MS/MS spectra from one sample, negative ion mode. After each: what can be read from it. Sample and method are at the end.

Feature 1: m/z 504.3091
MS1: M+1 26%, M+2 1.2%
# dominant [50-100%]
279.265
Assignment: Composition C25H47NO7P-; not identified further. A better scan would help confirm this. Retention 84.6 min. CE 35.

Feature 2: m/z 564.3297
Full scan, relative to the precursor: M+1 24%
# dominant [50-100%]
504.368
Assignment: Composition C27H51NO9P-; not identified further. A better scan would help confirm this. Much of the strong signal is not assigned to this ion. Retention 84.7 min. CE 35.

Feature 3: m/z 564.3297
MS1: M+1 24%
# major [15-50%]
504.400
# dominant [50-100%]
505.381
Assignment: Composition C27H51NO9P-; not identified further. A better scan would help confirm this. Much of the strong signal is not assigned to this ion. Retention 84.7 min. CE 35.

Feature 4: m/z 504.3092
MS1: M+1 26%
# dominant [50-100%]
279.269 [C19H35O-]
Assignment: Ion C25H47NO7P-, likely [M-H]- of C25H48NO7P; structure open. Likely class: Glycerophospholipids. A better scan would help confirm this. Estimated probability 0.92. Retention 84.7 min. CE 35.
Possible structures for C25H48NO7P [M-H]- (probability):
  CCCCCC=CCC=CCCCCCCCC(=O)OCC(O)COP(=O)(O)OCCN(C)C (in silico) (0.12)
  CCCCCC=CCC=CCCCCCCCC(=O)OC(CO)COP(=O)(O)OCCN(C)C (0.12)
  other (0.76)

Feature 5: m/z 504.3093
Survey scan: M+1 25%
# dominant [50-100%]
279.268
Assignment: Composition C25H47NO7P-; not identified further. A better scan would help confirm this. Retention 84.7 min. CE 35.

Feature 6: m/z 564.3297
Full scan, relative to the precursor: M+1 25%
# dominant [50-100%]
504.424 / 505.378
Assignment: Tentative composition C27H51NO9P-. This ion alone may not settle the call. Much of the strong signal is not assigned to this ion. Retention 84.8 min. CE 35.

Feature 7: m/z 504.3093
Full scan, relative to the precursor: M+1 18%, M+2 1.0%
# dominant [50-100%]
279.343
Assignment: Composition C25H47NO7P-; not identified further. A better scan would help confirm this. Much of the strong signal is not assigned to this ion. Retention 84.8 min. CE 35.

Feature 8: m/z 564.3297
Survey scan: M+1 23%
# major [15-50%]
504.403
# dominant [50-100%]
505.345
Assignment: Tentative composition C27H51NO9P-. This ion alone may not settle the call. Much of the strong signal is not assigned to this ion. Retention 84.8 min. CE 35.

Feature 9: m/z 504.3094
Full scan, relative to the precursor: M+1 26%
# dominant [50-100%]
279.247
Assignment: Tentative composition C25H47NO7P-. Estimated probability 0.66. Retention 84.9 min. CE 35.

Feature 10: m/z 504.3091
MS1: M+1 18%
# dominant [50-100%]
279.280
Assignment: Composition C25H47NO7P-; not identified further. A better scan would help confirm this. Retention 84.9 min. CE 35.

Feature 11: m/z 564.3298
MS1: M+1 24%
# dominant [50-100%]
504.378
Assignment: Tentative composition C27H51NO9P-. This ion alone may not settle the call. Much of the strong signal is not assigned to this ion. Retention 85.0 min. CE 35.

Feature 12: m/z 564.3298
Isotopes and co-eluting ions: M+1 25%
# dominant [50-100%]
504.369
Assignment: Composition C27H51NO9P-; not identified further. A better scan would help confirm this. Much of the strong signal is not assigned to this ion. Retention 85.1 min. CE 35.

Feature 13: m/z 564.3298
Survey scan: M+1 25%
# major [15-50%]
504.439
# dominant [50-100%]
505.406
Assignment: Composition C27H51NO9P-; not identified further. A better scan would help confirm this. Much of the strong signal is not assigned to this ion. Retention 85.1 min. CE 35.

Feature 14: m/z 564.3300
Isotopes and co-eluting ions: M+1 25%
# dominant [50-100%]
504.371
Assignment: Composition C27H51NO9P-; not identified further. A better scan would help confirm this. Much of the strong signal is not assigned to this ion. Retention 85.2 min. CE 35.

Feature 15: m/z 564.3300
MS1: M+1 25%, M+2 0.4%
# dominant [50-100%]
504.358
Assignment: Composition C27H51NO9P-; not identified further. A better scan would help confirm this. Retention 85.2 min. CE 35.

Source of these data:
Listed for the study as a whole: Petroselinum crispum, blank sample
Instrument: LTQ-FT (Thermo Fisher Scientific)
This injection: organism: Petroselinum crispum; treatment: cultivation shelf grown; cultivar: Paramount
Data set: LC-MS analysis of parsley
